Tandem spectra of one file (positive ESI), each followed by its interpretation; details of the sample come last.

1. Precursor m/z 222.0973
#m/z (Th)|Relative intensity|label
55.0547|319|C4H7+
58.0656|87|C3H8N+
59.0496|41|C3H7O+
60.0448|64|C2H6NO+
74.0603|68|C3H8NO+
83.0493|116|C5H7O+
84.0446|204|C4H6NO+
84.0809|58|C5H10N+
91.0542|38|
96.0445|83|C5H6NO+
97.0285|56|C5H5O2+
98.0601|87|C5H8NO+
101.0598|646|C5H9O2+
119.0495|73|
122.0602|49|C7H8NO+
123.0555|759|
124.0395|113|C6H6NO2+ loss of C2H10O4
126.0552|580|C6H8NO2+ loss of C2H8O4
127.0586|39|
131.0580|37|
134.0274|48|
134.0967|36|
138.0553|1000|C7H8NO2+ loss of CH8O4
139.0586|79|
140.0709|78|C7H10NO2+ loss of CH6O4
144.0658|376|C6H10NO3+ loss of C2H6O3
158.0812|121|C7H12NO3+ loss of CH2O2 + H2O
164.0706|94|
168.0656|187|C8H10NO3+ loss of 3 H2O
176.0820|44|
176.0920|107|C7H14NO4+ loss of CH2O2
177.1025|59|
178.1230|67|
186.0765|385|C8H12NO4+ loss of 2 H2O
204.0870|323|C8H14NO5+ loss of H2O
204.1239|54|
Tentatively N-acetylglucosamine, CC(=O)NC1C(O)OC(CO)C(O)C1O or a related isomer (C8H15NO6, [M+H]+). Likely class: Organooxygen compounds. Estimated probability 0.58. It comes off at 0.3 min.
Possible structures for C8H15NO6 [M+H]+ (probability): N-Acetyl-D-Mannosamine, CC(=O)NC(C=O)C(O)C(O)C(O)CO, p=0.11; N-acetylglucosamine, CC(=O)NC1C(O)OC(CO)C(O)C1O, p=0.10; CN(C=O)C1C(O)OC(CO)C(O)C1O, p=0.07; not listed, p=0.72

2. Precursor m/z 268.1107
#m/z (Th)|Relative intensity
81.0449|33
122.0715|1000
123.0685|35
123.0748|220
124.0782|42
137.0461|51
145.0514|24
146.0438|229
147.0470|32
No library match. No confident formula. Low-mass fragments fit 122.0715 C6H8N3+. It comes off at 0.3 min.

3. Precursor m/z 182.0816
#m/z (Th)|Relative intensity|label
80.0496|49|C5H6N+
81.0530|34|
86.0602|47|C4H8NO+ loss of C5H4O2
87.0441|813|C4H7O2+ loss of C5H5NO
88.0475|40|
96.0444|889|C5H6NO+ loss of C4H6O2
97.0478|49|
101.0598|26|
102.0631|24|
108.0445|21|
110.0602|35|
113.9638|151|
119.0493|51|C8H7O+ loss of CH5NO2
122.0602|19|
123.0442|94|C7H7O2+ loss of C2H5NO
124.0511|18|
131.9745|28|
136.0760|269|C8H10NO+ loss of CH2O2
137.0460|24|
137.0794|22|
138.0551|24|
141.9588|38|
147.0442|46|C9H7O2+ loss of H2O + NH3
154.0725|20|
159.9691|21|
164.0706|39|C9H10NO2+ loss of H2O
165.0547|103|C9H9O3+ loss of NH3
165.0661|21|
182.0815|1000|C9H12NO3+ (precursor)
[M+H]+ of C9H11NO3; best candidate, uncertain: Tyrosine, NC(Cc1ccc(O)cc1)C(=O)O. Estimated probability 0.66. It comes off at 0.3 min.
Possible structures for C9H11NO3 [M+H]+ (probability): Tyrosine, NC(Cc1ccc(O)cc1)C(=O)O, p=0.66; not listed, p=0.34

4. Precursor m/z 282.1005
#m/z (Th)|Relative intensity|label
55.0547|63|C4H7+
69.0339|41|C4H5O+
70.0655|68|C4H8N+
81.0337|116|C5H5O+
84.0809|209|C5H10N+
85.0286|61|C4H5O2+
86.0965|317|C5H12N+
87.0442|124|C4H7O2+
88.0394|66|C3H6NO2+
97.0285|38|
101.0598|110|C5H9O2+
104.0529|82|C4H10NS+
126.0916|42|C7H12NO+
130.0866|144|C6H12NO2+
132.1022|293|C6H14NO2+
133.0321|416|C5H9O2S+
134.0604|52|C8H8NO+
136.0760|68|C8H10NO+
150.0776|99|
151.0426|192|C5H11O3S+
151.0616|72|
152.0569|1000|
154.0501|69|C7H8NO3+
165.1024|43|
182.0638|68|C9H12NOS+
182.0815|78|C9H12NO3+
183.1133|63|
190.0713|52|C7H12NO5+ loss of C3H8OS
200.0744|90|C9H14NO2S+ loss of CH6O4
200.1287|42|C10H18NO3+ loss of H2O3S
218.0848|59|C9H16NO3S+ loss of CH2O2 + H2O
246.0795|291|C10H16NO4S+ loss of 2 H2O
246.1339|39|
247.0827|55|
264.0898|198|C10H18NO5S+ loss of H2O
282.0977|78|C10H20NO6S+ (precursor)
Likely formula C10H19NO6S ([M+H]+, ion C10H20NO6S+). This scan alone may not settle the call. Estimated probability 0.79. It comes off at 0.4 min.

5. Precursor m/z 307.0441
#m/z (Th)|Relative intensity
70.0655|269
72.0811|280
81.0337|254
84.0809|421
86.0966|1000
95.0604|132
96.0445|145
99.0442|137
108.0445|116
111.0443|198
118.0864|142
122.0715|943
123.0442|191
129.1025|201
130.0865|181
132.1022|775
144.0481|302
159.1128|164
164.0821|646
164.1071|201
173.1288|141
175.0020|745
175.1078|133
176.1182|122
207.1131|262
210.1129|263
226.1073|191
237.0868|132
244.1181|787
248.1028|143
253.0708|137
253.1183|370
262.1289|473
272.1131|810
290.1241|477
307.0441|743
Tentative composition C10H12KN4O5+. Another ion of the same compound would help confirm this. It comes off at 0.4 min.

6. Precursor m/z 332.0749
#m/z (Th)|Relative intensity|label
55.0548|32|
70.0654|67|C4H8N+
72.0811|1000|C4H10N+
73.0844|36|
84.0444|29|
84.0809|151|C5H10N+
86.0966|350|C5H12N+
110.0716|25|
116.0708|130|C5H10NO2+
129.1025|101|
130.0502|58|C5H8NO3+
130.0866|37|
132.1022|352|C6H14NO2+
133.0612|37|
138.0917|63|C8H12NO+
142.0502|36|
146.0274|25|
147.0767|67|
149.0599|103|C9H9O2+
157.1336|36|
171.0767|26|
171.1494|578|
172.1528|63|
173.1288|73|
184.0609|106|C8H10NO4+
196.0972|33|
199.1446|185|
200.1407|30|
200.1482|28|
202.0712|53|C8H12NO5+
211.1081|39|
233.1134|69|
269.1133|62|
286.1404|24|
303.1769|39|
332.0783|32|C11H19KNO8+ (precursor)
Tentatively N-Acetylmuramic Acid, CC(=O)NC1C(O)OC(CO)C(O)C1OC(C)C(=O)O or a related isomer (C11H19NO8, [M+K]+). Another ion of the same compound would help confirm this. Estimated probability 0.58. It comes off at 0.4 min.

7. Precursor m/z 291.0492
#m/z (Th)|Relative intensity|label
70.0655|47|C4H8N+
72.0811|35|
81.0337|37|
84.0809|94|C5H10N+
86.0965|98|
99.0441|30|
116.0708|24|
118.0864|22|
129.1025|56|
130.0501|26|
130.0866|42|
132.1022|59|
144.1385|32|
157.1337|23|
159.0279|270|
175.0020|1000|
175.0995|45|
175.1079|35|
176.0053|57|
176.9997|27|
200.0494|26|
237.1597|26|
247.1076|21|
291.0492|183|C10H12KN4O4+ (precursor)
[M+K]+ of C10H12N4O4; best candidate, uncertain: Deoxyinosine, O=c1[nH]cnc2c1ncn2C1CC(O)C(CO)O1. Estimated probability 0.53. It comes off at 0.4 min.
Possible structures for C10H12N4O4 [M+K]+ (probability): Deoxyinosine, O=c1[nH]cnc2c1ncn2C1CC(O)C(CO)O1, p=0.53; not listed, p=0.47

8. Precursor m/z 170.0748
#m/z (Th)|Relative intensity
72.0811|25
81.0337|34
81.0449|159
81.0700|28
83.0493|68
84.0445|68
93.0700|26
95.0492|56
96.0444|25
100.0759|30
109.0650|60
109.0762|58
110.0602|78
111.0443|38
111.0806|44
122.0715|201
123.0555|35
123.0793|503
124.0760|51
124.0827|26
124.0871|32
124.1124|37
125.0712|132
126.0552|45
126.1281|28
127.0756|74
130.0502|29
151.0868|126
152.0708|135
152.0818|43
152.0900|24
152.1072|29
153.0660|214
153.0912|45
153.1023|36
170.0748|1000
[M+H]+ of C7H11N3S, probably 2-methyl-5-(methylsulfanylmethyl)pyrimidin-4-amine, CSCc1cnc(C)nc1N. It comes off at 0.4 min.

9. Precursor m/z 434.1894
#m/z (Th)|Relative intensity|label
58.0656|27|C3H8N+
70.0655|96|C4H8N+
72.0811|281|C4H10N+
81.0337|27|C5H5O+
84.0809|85|C5H10N+
86.0966|53|C5H12N+
110.0966|39|C7H12N+
112.0394|45|C5H6NO2+
112.1123|56|C7H14N+
116.0708|28|C5H10NO2+
127.0869|180|C6H11N2O+
129.1389|38|C7H17N2+
130.0866|26|C6H12NO2+
132.1023|50|C6H14NO2+
137.0461|125|
148.0609|26|C5H10NO4+
151.0870|37|C8H11N2O+
153.0408|34|
159.0587|45|C6H11N2OS+
169.0974|516|C8H13N2O2+
170.1005|40|
183.1131|69|C9H15N2O2+
201.0697|245|
202.0733|29|
235.0570|50|
240.1709|42|C12H22N3O2+
257.1970|52|C12H25N4O2+
266.0990|30|C9H20N3O2S2+
267.1819|27|C13H23N4O2+
272.1427|60|C12H22N3O2S+
306.1309|55|C12H24N3O2S2+
323.1574|111|C12H27N4O2S2+
374.1681|46|C15H28N5O2S2+ loss of C2H4O2
392.1792|46|C15H30N5O3S2+ loss of C2H2O
416.1782|64|C17H30N5O3S2+ loss of H2O
434.1893|1000|C17H32N5O4S2+ (precursor)
Likely formula C17H31N5O4S2 ([M+H]+, ion C17H32N5O4S2+). Likely class: Carboxylic acids and derivatives. Estimated probability 0.85. It comes off at 0.4 min.

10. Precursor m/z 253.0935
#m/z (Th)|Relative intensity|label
55.0547|45|C4H7+
70.0654|32|
74.0603|21|
83.0493|24|
84.0809|36|
87.0442|22|
98.0965|20|
99.0441|26|
101.0598|84|C5H9O2+
110.0602|35|
110.0714|21|
117.0549|26|
126.0664|20|
136.0760|32|
137.0461|1000|C5H5N4O+
138.0495|60|
148.0759|26|
152.0708|61|C8H10NO2+
153.0660|73|C7H9N2O2+
153.1022|29|
166.0865|20|
176.0710|22|
190.0867|20|
194.0818|28|
195.1133|40|
208.0972|47|
234.1122|21|
235.1078|26|
236.0920|65|
236.1282|26|
253.0928|38|C10H13N4O4+ (precursor)
Tentatively Deoxyinosine, O=c1[nH]cnc2c1ncn2C1CC(O)C(CO)O1 or a related isomer (C10H12N4O4, [M+H]+). This scan alone may not settle the call. Estimated probability 0.70. It comes off at 0.4 min.
Possible structures for C10H12N4O4 [M+H]+ (probability): Deoxyinosine, O=c1[nH]cnc2c1ncn2C1CC(O)C(CO)O1, p=0.34; not listed, p=0.66

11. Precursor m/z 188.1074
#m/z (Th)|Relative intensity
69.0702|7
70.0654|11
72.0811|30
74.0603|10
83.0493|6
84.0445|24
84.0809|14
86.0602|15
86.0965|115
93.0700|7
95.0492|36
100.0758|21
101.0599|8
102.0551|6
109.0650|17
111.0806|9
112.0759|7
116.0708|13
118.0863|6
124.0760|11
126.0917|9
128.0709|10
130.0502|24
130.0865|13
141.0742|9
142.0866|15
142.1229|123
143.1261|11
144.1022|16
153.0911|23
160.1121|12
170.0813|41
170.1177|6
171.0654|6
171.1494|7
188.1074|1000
Tentative composition C12H14NO+. Another ion of the same compound would help confirm this. It comes off at 0.4 min.

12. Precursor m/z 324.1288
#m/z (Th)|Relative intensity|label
55.0547|58|C4H7+
61.0289|42|C2H5O2+
69.0338|435|C4H5O+
70.0655|94|
81.0337|205|C5H5O+
83.0493|253|C5H7O+
84.0809|124|
85.0286|192|C4H5O2+
86.0966|69|
87.0442|50|C4H7O2+
91.0391|118|C3H7O3+
95.0493|41|C6H7O+
97.0285|112|C5H5O2+
99.0442|933|C5H7O2+
100.0474|49|
101.0599|75|C5H9O2+
110.0714|57|
111.0442|105|C6H7O2+
117.0548|122|C5H9O3+
122.0716|40|
123.0555|41|
127.0392|262|C6H7O3+
129.0548|87|C6H9O3+
130.0866|47|
145.0498|1000|C6H9O4+
145.0762|63|
146.0531|67|
147.0656|47|C6H11O4+
150.0914|41|C9H12NO+
157.0495|46|C7H9O4+
163.0604|78|C6H11O5+
193.0712|128|C7H13O6+
211.0605|58|C10H11O5+
271.0820|46|C12H15O7+ loss of 2 H2O + NH3
279.1700|54|
324.1273|89|C12H22NO9+ (precursor)
Likely formula C12H18O9 ([M+NH4]+, ion C12H22NO9+). Estimated probability 0.81. It comes off at 0.4 min.

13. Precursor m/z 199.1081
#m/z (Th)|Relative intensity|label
58.0657|102|C3H8N+
70.0655|113|C4H8N+
72.0811|165|C4H10N+
85.0285|79|C4H5O2+
96.0445|77|C5H6NO+
121.0763|61|C7H9N2+ loss of C2H6O3
126.0552|100|C6H8NO2+ loss of C3H7NO
128.0709|79|C6H10NO2+ loss of C3H5NO
128.0821|81|
131.9745|62|
133.0764|93|C8H9N2+ loss of CH6O3
135.0920|111|C8H11N2+ loss of CH2O2 + H2O
136.0760|80|C8H10NO+ loss of CH5NO2
137.1077|73|C8H13N2+ loss of CH2O3
138.0553|97|C7H8NO2+ loss of C2H7NO
151.0868|161|C8H11N2O+ loss of CH4O2
151.1232|75|
153.0548|75|C8H9O3+ loss of CH6N2
153.1024|97|C8H13N2O+ loss of CH2O2
154.0864|144|C8H12NO2+ loss of CH3NO
154.1228|224|
156.0651|89|C7H10NO3+ loss of C2H5N
157.0722|108|
163.0867|840|C9H11N2O+ loss of 2 H2O
164.0900|83|
171.0878|172|
180.0658|121|
181.0724|302|
181.0974|727|C9H13N2O2+ loss of H2O
181.1338|734|
182.0816|152|C9H12NO3+ loss of NH3
182.0927|92|
182.1010|67|
182.1180|82|
182.1373|90|
199.1082|1000|C9H15N2O3+ (precursor)
Likely formula C9H14N2O3 ([M+H]+, ion C9H15N2O3+). Estimated probability 0.88. It comes off at 0.4 min.
Possible structures for C9H14N2O3 [M+H]+ (probability): 2-Methyl-3-(2',3',4'-trihydroxybutyl)pyrazine, Cc1nccnc1CC(O)C(O)CO, p=0.08; 4-(6-methylpyrazin-2-yl)butane-1,2,3-triol, Cc1cncc(CC(O)C(O)CO)n1, p=0.04; not listed, p=0.88

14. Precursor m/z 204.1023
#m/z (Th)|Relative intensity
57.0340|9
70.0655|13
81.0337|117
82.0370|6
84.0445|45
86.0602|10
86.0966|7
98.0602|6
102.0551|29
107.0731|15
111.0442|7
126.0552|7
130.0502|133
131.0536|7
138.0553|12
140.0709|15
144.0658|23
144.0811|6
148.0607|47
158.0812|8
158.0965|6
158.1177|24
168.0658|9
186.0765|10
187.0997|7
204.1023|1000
Tentative composition C12H14NO2+. Another ion of the same compound would help confirm this. It comes off at 0.4 min.

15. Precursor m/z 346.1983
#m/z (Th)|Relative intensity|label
70.0655|267|C4H8N+
72.0811|1000|C4H10N+
74.0603|90|C3H8NO+
81.0337|149|C5H5O+
84.0445|112|C4H6NO+
84.0809|292|C5H10N+
86.0966|401|C5H12N+
100.0758|60|C5H10NO+
101.0712|64|C4H9N2O+
102.0552|59|C4H8NO2+
112.0997|59|
116.0708|374|C5H10NO2+
118.0865|138|C5H12NO2+
122.0715|75|C6H8N3+
128.0711|99|C6H10NO2+
129.1025|192|C6H13N2O+
130.0501|104|C5H8NO3+
130.0865|159|C6H12NO2+
132.1020|103|C6H14NO2+
140.0709|102|C7H10NO2+
147.0766|65|C5H11N2O3+
148.0608|163|C5H10NO4+
158.0811|56|C7H12NO3+
171.1494|690|C9H19N2O+
172.1525|71|
173.0924|60|C7H13N2O3+
173.1286|88|C8H17N2O2+
185.0925|80|C8H13N2O3+
187.1445|481|C9H19N2O2+
199.1446|261|C10H19N2O2+
203.1032|87|C8H15N2O4+
215.1394|91|C10H19N2O3+
231.0978|61|C9H15N2O5+
232.1407|86|
247.1291|68|C10H19N2O5+ loss of C5H9NO
274.1072|69|
Tentatively Val-Val-Glu, CC(C)C(N)C(=O)NC(C(=O)NC(CCC(=O)O)C(=O)O)C(C)C or a related isomer (C15H27N3O6, [M+H]+). Estimated probability 0.50. It comes off at 0.5 min.

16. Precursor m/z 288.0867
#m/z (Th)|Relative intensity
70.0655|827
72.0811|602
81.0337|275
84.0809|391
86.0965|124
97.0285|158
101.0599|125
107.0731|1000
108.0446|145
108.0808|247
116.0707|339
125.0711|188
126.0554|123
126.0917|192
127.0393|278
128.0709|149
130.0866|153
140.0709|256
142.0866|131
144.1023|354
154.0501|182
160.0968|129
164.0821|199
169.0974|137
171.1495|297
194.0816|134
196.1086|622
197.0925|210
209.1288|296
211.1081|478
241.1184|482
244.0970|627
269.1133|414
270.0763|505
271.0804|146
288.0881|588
Likely formula C15H13NO5 ([M+H]+, ion C15H14NO5+). It comes off at 0.5 min.

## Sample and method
Source: Homo sapiens
Acquired on: Q Exactive
Study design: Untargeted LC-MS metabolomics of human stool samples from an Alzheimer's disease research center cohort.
Sample: material: stool
Study: U19 Stanford ADRC Samples
Keywords: metabolomics, stool samples
